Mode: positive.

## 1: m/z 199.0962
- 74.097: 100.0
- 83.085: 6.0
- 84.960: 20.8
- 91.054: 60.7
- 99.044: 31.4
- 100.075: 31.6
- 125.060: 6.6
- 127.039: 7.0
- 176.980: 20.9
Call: Tentative composition C10H15O4+. Much of the strong signal is not assigned to this ion. RT 3.3 min.

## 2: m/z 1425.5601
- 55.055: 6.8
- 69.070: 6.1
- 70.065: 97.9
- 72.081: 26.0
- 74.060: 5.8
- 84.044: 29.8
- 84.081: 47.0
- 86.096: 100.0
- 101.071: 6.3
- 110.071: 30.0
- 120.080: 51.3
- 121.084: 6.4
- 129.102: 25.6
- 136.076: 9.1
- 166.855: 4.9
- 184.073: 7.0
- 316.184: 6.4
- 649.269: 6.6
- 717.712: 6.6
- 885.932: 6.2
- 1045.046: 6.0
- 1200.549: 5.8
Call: By mass alone: 136.076 C8H10NO+, 129.102 C6H13N2O+, 120.080 C8H10N+, 110.071 C5H8N3+, 101.071 C4H9N2O+, 86.096 C5H12N+, 84.081 C5H10N+, 84.044 C4H6NO+, 74.060 C3H8NO+, 72.081 C4H10N+, 70.065 C4H8N+, 69.070 C5H9+, 55.055 C4H7+. No formula scored well. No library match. RT 4.7 min.

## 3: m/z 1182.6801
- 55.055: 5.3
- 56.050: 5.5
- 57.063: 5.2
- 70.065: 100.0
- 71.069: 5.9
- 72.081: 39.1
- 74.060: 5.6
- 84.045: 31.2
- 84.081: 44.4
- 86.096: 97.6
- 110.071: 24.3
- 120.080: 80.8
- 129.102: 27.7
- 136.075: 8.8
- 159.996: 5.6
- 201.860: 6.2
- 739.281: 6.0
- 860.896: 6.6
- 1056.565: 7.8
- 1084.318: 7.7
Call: By mass alone: 136.075 C8H10NO+, 129.102 C6H13N2O+, 120.080 C8H10N+, 110.071 C5H8N3+, 86.096 C5H12N+, 84.081 C5H10N+, 84.045 C4H6NO+, 74.060 C3H8NO+, 72.081 C4H10N+, 70.065 C4H8N+, 56.050 C3H6N+, 55.055 C4H7+. No formula scored well. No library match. RT 4.7 min.

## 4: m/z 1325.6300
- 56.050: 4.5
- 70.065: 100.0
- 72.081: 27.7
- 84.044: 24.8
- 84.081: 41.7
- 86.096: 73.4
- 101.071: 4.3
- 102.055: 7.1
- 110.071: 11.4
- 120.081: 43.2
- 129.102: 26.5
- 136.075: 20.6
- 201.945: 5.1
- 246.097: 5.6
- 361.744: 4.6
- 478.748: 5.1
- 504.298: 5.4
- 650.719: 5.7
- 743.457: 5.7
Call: By mass alone: 136.075 C8H10NO+, 129.102 C6H13N2O+, 120.081 C8H10N+, 110.071 C5H8N3+, 102.055 C4H8NO2+, 86.096 C5H12N+, 84.081 C5H10N+, 84.044 C4H6NO+, 72.081 C4H10N+, 70.065 C4H8N+. No formula scored well. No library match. RT 4.9 min.

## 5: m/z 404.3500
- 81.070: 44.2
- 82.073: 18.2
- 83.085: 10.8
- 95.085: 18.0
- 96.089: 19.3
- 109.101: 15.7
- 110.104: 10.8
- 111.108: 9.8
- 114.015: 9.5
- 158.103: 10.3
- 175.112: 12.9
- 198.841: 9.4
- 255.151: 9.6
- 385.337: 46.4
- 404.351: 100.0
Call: By mass alone: 109.101 C8H13+, 95.085 C7H11+, 83.085 C6H11+, 81.070 C6H9+. No formula scored well. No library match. RT 8.8 min.

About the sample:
Sample origin: Mus musculus
Acquired on: Q Exactive
Preparation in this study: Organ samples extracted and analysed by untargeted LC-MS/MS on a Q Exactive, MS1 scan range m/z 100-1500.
Material: heart
Sex: female
Dataset: ABX 3D Mouse Plates 22-28
